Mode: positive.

add_spectrum(title="F1", selected_ion_mz=389.1808, precursor_charge="1+", msms=[(83.050, 8, "C5H7O+"), (111.044, 14, "C6H7O2+"), (127.077, 4), (129.056, 5), (140.069, 8), (149.023, 100, "C8H5O3+"), (155.070, 86), (156.074, 9), (167.036, 9), (173.081, 28, "C8H13O4+"), (217.110, 15), (261.137, 4), (345.161, 5), (389.181, 33, "precursor")])
Interpretation: Tentatively 1,4,7,14,17-pentaoxacyclotricosane-8,13,18,23-tetrone, O=C1CCCCC(=O)OCCOC(=O)CCCCC(=O)OCCOCCO1 (C18H28O9, [M+H]+). Estimated probability 0.65. Retention time: 96 s.
Chance of each structure for C18H28O9 [M+H]+: 1,4,7,14,17-pentaoxacyclotricosane-8,13,18,23-tetrone, O=C1CCCCC(=O)OCCOC(=O)CCCCC(=O)OCCOCCO1, p=0.65; other, p=0.35

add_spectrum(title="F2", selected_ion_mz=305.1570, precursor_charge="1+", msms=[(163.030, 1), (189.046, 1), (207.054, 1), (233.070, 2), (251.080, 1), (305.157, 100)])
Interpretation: Best ion formula, uncertain: C12H26NaO7+. This scan alone may not settle the call. Retention time: 97 s.

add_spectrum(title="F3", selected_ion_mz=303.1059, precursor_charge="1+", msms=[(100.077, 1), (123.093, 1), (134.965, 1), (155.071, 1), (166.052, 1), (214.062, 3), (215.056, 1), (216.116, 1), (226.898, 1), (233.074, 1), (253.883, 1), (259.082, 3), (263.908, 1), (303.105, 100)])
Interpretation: Best ion formula, uncertain: C11H20NaO8+. This scan alone may not settle the call. Retention time: 100 s.

add_spectrum(title="F4", selected_ion_mz=217.1070, precursor_charge="1+", msms=[(83.050, 15, "C5H7O+"), (101.060, 10, "C5H9O2+"), (111.044, 49, "C6H7O2+"), (127.077, 6), (129.055, 18, "C6H9O3+ loss of C4H8O2"), (155.070, 100), (156.076, 11), (172.133, 6), (172.955, 6), (173.081, 56, "C8H13O4+ loss of C2H4O"), (191.081, 9), (194.943, 34), (199.100, 5), (217.106, 79, "precursor")])
Interpretation: Tentatively Lactone G (AA-DEG), O=C1CCCCC(=O)OCCOCCO1 or a related isomer (C10H16O5, [M+H]+). Estimated probability 0.58. Retention time: 101 s.
Chance of each structure for C10H16O5 [M+H]+: Lactone G (AA-DEG), O=C1CCCCC(=O)OCCOCCO1, p=0.45; other, p=0.55

add_spectrum(title="F5", selected_ion_mz=359.2187, precursor_charge="1+", msms=[(106.067, 3), (123.092, 100, "C7H11N2+"), (124.095, 10), (149.071, 21, "C8H9N2O+"), (166.097, 12, "C8H12N3O+"), (167.118, 9, "C9H15N2O+"), (271.156, 9, "C15H19N4O+ loss of C3H8N2O"), (314.161, 27, "C16H20N5O2+ loss of C2H7N"), (315.171, 7), (359.216, 6, "precursor")])
Interpretation: Best ion formula, uncertain: C18H27N6O2+. Estimated probability 0.65. Retention time: 101 s.

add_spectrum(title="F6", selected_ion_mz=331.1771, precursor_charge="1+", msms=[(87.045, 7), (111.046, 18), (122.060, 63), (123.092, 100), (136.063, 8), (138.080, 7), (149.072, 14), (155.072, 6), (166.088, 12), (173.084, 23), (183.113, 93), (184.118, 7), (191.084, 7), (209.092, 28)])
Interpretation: Low-mass fragments fit 166.088 C9H12NO2+, 123.092 C7H11N2+, 87.045 C4H7O2+. Tentative formulas, best first: C17H23N4O3+ (score 0.35, explains 79%). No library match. Retention time: 102 s.

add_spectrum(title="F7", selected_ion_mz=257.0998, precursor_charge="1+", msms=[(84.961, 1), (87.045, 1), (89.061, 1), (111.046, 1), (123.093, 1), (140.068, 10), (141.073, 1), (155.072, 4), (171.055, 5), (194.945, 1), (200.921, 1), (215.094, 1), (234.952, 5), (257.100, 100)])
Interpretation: The ion is C10H18NaO6+. This ion alone may not settle the call. Retention time: 102 s.

add_spectrum(title="F8", selected_ion_mz=203.0915, precursor_charge="1+", msms=[(83.050, 32, "C5H7O+"), (84.961, 5), (101.060, 65, "C5H9O2+"), (111.044, 100, "C6H7O2+ loss of C3H8O3"), (112.049, 6), (129.055, 72, "C6H9O3+ loss of C3H6O2"), (130.060, 8), (139.984, 11), (147.065, 21, "C6H11O4+ loss of C3H4O"), (161.071, 12), (178.098, 17), (187.050, 77), (187.089, 5), (203.094, 52, "precursor")])
Interpretation: The ion is C9H15O5+. This scan alone may not settle the call. Estimated probability 0.98. Retention time: 103 s.
Chance of each structure: 6-(2,3-dihydroxypropoxy)-6-oxohexanoic acid, O=C(O)CCCCC(=O)OCC(O)CO as [M+H-H2O]+, p=0.08; 6-(oxiran-2-ylmethoxy)-6-oxohexanoic acid, O=C(O)CCCCC(=O)OCC1CO1 as [M+H]+, p=0.03; O=C1CCCCC(=O)OCC(O)CO1 as [M+H]+ (in silico), p=0.03; other, p=0.86

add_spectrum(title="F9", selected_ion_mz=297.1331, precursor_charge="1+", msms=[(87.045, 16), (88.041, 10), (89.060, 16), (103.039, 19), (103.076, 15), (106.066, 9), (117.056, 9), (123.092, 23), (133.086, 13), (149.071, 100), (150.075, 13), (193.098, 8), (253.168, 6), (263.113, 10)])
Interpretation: Best ion formula, uncertain: C15H21O6+. The call may need more than this one scan. Much of the strong signal is not assigned to this ion. Retention time: 103 s.

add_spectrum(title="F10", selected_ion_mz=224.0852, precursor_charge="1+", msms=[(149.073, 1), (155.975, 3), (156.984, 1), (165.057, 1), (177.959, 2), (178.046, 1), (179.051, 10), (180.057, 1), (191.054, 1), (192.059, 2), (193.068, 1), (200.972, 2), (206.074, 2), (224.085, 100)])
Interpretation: Likely calcium adduct ion: CaC8H21O2Cl+. Estimated probability 0.52. Retention time: 104 s.

add_spectrum(title="F11", selected_ion_mz=284.1706, precursor_charge="1+", msms=[(87.046, 7), (89.061, 100), (103.039, 31, "C4H7O3+"), (103.077, 33), (117.056, 9), (133.086, 75), (149.071, 13), (161.083, 7), (177.113, 10, "C8H17O4+"), (207.116, 7), (239.149, 72, "C10H23O6+ loss of CH3NO"), (240.156, 9), (249.133, 17, "C11H21O6+ loss of H2O + NH3"), (267.144, 14, "C11H23O7+ loss of NH3")])
Interpretation: Ion C11H26NO7+, likely [M+NH4]+ of C11H22O7; structure open. This scan alone may not settle the call. Estimated probability 0.93. Retention time: 104 s.

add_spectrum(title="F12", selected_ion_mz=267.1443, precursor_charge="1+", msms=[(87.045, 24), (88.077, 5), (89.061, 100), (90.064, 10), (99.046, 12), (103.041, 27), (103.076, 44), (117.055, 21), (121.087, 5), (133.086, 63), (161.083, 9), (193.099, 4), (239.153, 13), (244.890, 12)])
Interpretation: Best ion formula, uncertain: C11H23O7+. This scan alone may not settle the call. Retention time: 105 s.

add_spectrum(title="F13", selected_ion_mz=280.1656, precursor_charge="1+", msms=[(88.076, 100, "C4H10NO+"), (89.060, 4), (89.079, 5), (103.039, 3), (136.062, 5), (175.086, 20, "C10H11N2O+"), (193.097, 67, "C10H13N2O2+ loss of C4H9NO"), (194.101, 10), (209.092, 8, "C10H13N2O3+ loss of C4H9N"), (219.076, 6), (280.165, 17, "precursor")])
Interpretation: Ion C14H22N3O3+, likely [M+H]+ of C14H21N3O3; structure open. Estimated probability 0.84. Retention time: 106 s.

add_spectrum(title="F14", selected_ion_mz=358.1862, precursor_charge="1+", msms=[(89.060, 11), (122.084, 11, "C7H10N2+•"), (123.092, 64, "C7H11N2+"), (133.088, 7), (149.071, 51, "C8H9N2O+"), (149.107, 15, "C9H13N2+"), (166.098, 25, "C8H12N3O+"), (167.118, 100, "C9H15N2O+"), (168.121, 10), (175.087, 10, "C10H11N2O+"), (193.097, 22, "C10H13N2O2+"), (314.167, 15), (315.184, 9, "C17H23N4O2+ loss of HNCO"), (358.186, 15, "precursor")])
Interpretation: Ion C18H24N5O3+, likely [M+H]+ of C18H23N5O3; structure open. Estimated probability 0.87. Retention time: 106 s.

add_spectrum(title="F15", selected_ion_mz=402.2133, precursor_charge="1+", msms=[(81.071, 6), (84.082, 5), (102.093, 6), (123.117, 30, "C9H15+"), (140.070, 14, "C7H10NO2+"), (145.051, 22), (149.073, 4), (162.078, 5), (167.120, 10), (202.107, 100, "C9H16NO4+"), (203.111, 10), (228.126, 4), (358.194, 5), (402.212, 54, "precursor")])
Interpretation: Ion C19H32NO8+, likely [M+H]+ of C19H31NO8; structure open. Likely class: Carboxylic acids and derivatives. This scan alone may not settle the call. Estimated probability 0.91. Retention time: 106 s.
Chance of each structure for C19H31NO8 [M+H]+: CC1(C)CC(OC(=O)CCC(=O)O)CC(C)(C)N1CCOC(=O)CCC(=O)O (in silico), p=0.20; other, p=0.80

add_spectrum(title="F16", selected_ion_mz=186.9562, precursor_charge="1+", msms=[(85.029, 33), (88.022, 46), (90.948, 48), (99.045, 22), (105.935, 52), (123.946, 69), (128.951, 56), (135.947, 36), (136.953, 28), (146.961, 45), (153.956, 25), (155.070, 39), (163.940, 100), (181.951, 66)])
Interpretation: Reads as inorganic or metal-containing ion. Estimated probability 0.80. Retention time: 107 s.

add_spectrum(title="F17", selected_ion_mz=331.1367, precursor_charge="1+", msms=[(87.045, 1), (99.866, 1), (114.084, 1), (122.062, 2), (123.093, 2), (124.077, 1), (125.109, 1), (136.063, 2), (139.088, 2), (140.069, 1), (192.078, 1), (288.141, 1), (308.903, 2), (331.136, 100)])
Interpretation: The ion is C13H24NaO8+. This ion alone may not settle the call. Retention time: 107 s.

add_spectrum(title="F18", selected_ion_mz=326.1802, precursor_charge="1+", msms=[(87.046, 22), (88.040, 41, "C3H6NO2+"), (89.060, 100, "C4H9O2+"), (99.045, 9, "C5H7O2+"), (101.061, 20), (117.056, 16, "C5H9O3+"), (133.086, 68), (149.073, 15), (166.087, 6, "C9H12NO2+"), (175.099, 8), (177.114, 8, "C8H17O4+"), (183.116, 7), (227.106, 32), (283.174, 35, "C12H27O7+ loss of HNCO")])
Interpretation: Tentatively NC(=O)OCCOCCOCCOCCOCCOCCO (C13H27NO8, [M+H]+). Estimated probability 0.63. Retention time: 108 s.
Chance of each structure for C13H27NO8 [M+H]+: NC(=O)OCCOCCOCCOCCOCCOCCO, p=0.63; other, p=0.37

add_spectrum(title="F19", selected_ion_mz=287.1112, precursor_charge="1+", msms=[(139.088, 1), (200.017, 1), (200.043, 42, "C8H7N3NaO2+ loss of C4H9NO"), (201.046, 5), (287.111, 100, "precursor")])
Interpretation: Ion C12H16N4NaO3+, likely [M+Na]+ of C12H16N4O3; structure open. This ion alone may not settle the call. Estimated probability 0.81. Retention time: 108 s.

add_spectrum(title="F20", selected_ion_mz=283.1642, precursor_charge="1+", msms=[(89.060, 25), (103.039, 11, "C4H7O3+"), (103.076, 25, "C5H11O2+"), (117.056, 25), (133.086, 19), (147.102, 10, "C7H15O3+"), (149.071, 100, "C8H9N2O+"), (150.075, 9), (165.066, 8, "C8H9N2O2+"), (167.081, 54, "C8H11N2O2+"), (183.076, 13, "C8H11N2O3+"), (207.116, 43), (209.092, 9, "C10H13N2O3+ loss of C4H10O"), (267.144, 9)])
Interpretation: Best ion formula, uncertain: C14H23N2O4+. Estimated probability 0.53. Retention time: 109 s.

add_spectrum(title="F21", selected_ion_mz=265.1295, precursor_charge="1+", msms=[(88.076, 100, "C4H10NO+"), (89.060, 6), (89.080, 5), (103.039, 4), (103.077, 5), (110.072, 3), (117.055, 11, "C5H9O3+"), (133.088, 4), (178.061, 18, "C8H8N3O2+ loss of C4H9NO"), (203.085, 7), (248.103, 4, "C12H14N3O3+ loss of NH3"), (265.130, 5, "precursor")])
Interpretation: Ion C12H17N4O3+, likely [M+H]+ of C12H16N4O3; structure open. Estimated probability 0.87. Retention time: 109 s.
Chance of each structure for C12H16N4O3 [M+H]+: NC(=O)Nc1cccc(NC(=O)N2CCOCC2)c1 (in silico), p=0.10; NC(=O)Nc1ccc(NC(=O)N2CCOCC2)cc1 (in silico), p=0.03; other, p=0.87

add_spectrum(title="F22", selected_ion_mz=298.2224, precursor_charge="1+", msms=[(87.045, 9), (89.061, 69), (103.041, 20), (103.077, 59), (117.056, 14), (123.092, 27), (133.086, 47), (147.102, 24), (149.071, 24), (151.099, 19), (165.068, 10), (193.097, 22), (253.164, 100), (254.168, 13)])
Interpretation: Best ion formula, uncertain: C13H32NO6+. This scan alone may not settle the call. Retention time: 110 s.

add_spectrum(title="F23", selected_ion_mz=336.1429, precursor_charge="1+", msms=[(114.057, 2), (188.082, 2, "C10H10N3O+"), (206.077, 1, "C7H11N4NaO2+•"), (214.059, 11, "C9H9N3NaO2+"), (215.064, 2), (222.055, 3, "C14H8NO2+"), (233.072, 1, "C15H9N2O+"), (240.067, 1), (247.089, 2), (265.099, 1), (291.112, 7), (319.116, 4, "C16H16N4NaO2+ loss of NH3"), (320.123, 1, "C16H17N4NaO2+•"), (336.143, 100, "precursor")])
Interpretation: Best ion formula, uncertain: C16H19N5NaO2+. This scan alone may not settle the call. Estimated probability 0.71. Retention time: 111 s.

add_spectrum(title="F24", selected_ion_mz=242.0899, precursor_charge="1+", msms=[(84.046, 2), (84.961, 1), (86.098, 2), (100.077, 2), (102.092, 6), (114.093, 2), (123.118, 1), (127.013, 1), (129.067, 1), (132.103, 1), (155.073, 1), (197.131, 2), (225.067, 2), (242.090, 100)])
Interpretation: The ion is C11H13N3NaO2+. This ion alone may not settle the call. Retention time: 111 s.

add_spectrum(title="F25", selected_ion_mz=372.2594, precursor_charge="1+", msms=[(87.046, 12), (89.061, 100), (90.065, 8), (103.039, 29, "C4H7O3+"), (103.077, 8, "C5H11O2+"), (113.061, 4, "C6H9O2+"), (123.092, 5), (133.086, 87), (134.090, 4), (136.064, 9), (140.070, 67), (177.115, 22, "C11H15NO+•"), (327.201, 65, "C14H31O8+ loss of C2H7N"), (328.205, 15)])
Interpretation: Best ion formula, uncertain: C16H38NO8+. This scan alone may not settle the call. Estimated probability 0.90. Retention time: 112 s.

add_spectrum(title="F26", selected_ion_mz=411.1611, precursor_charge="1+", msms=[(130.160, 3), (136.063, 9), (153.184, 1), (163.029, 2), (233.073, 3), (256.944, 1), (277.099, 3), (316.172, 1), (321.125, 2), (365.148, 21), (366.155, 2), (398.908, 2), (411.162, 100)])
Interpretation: Best ion formula, uncertain: C16H23N6O7+. This scan alone may not settle the call. Retention time: 112 s.

add_spectrum(title="F27", selected_ion_mz=327.2012, precursor_charge="1+", msms=[(87.045, 4), (89.060, 100, "C4H9O2+ (piece *CCOCCO)"), (90.063, 5), (99.044, 5, "C5H7O2+"), (133.086, 62), (134.089, 5), (177.112, 12, "C8H17O4+ (piece *CCOCCOCCOCCO)"), (327.200, 8, "precursor")])
Interpretation: Likely heptaethylene glycol, OCCOCCOCCOCCOCCOCCOCCO (C14H30O8, [M+H]+). Likely class: Organooxygen compounds. Estimated probability 0.72. Retention time: 113 s.
Chance of each structure for C14H30O8 [M+H]+: heptaethylene glycol, OCCOCCOCCOCCOCCOCCOCCO, p=0.72; other, p=0.28

add_spectrum(title="F28", selected_ion_mz=252.1091, precursor_charge="1+", msms=[(89.060, 17, "C4H9O2+"), (101.060, 20, "C5H9O2+"), (103.076, 15, "C5H11O2+"), (111.044, 39, "C6H7O2+"), (129.055, 20, "C6H9O3+"), (149.071, 13, "C8H9N2O+"), (155.070, 43), (163.028, 12, "C8H5NO3+•"), (173.081, 96), (192.077, 60, "C9H10N3O2+ loss of CH4N2O"), (217.107, 100), (218.056, 16), (218.110, 15), (235.082, 27, "C10H11N4O3+ loss of NH3")])
Interpretation: Ion C10H14N5O3+, likely [M+H]+ of C10H13N5O3; structure open. Likely class: Benzene and substituted derivatives. Estimated probability 0.96. Retention time: 113 s.

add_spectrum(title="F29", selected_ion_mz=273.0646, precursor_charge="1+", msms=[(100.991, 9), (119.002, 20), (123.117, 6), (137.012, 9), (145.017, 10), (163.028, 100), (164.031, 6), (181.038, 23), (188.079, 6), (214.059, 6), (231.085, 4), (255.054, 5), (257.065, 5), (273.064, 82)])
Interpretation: Tentative formulas, best first: C9H13N4O4S+ (score 0.10, explains 72%). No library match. Retention time: 113 s.

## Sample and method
Organism or sample type: Homo sapiens
Instrument: Q Exactive
Study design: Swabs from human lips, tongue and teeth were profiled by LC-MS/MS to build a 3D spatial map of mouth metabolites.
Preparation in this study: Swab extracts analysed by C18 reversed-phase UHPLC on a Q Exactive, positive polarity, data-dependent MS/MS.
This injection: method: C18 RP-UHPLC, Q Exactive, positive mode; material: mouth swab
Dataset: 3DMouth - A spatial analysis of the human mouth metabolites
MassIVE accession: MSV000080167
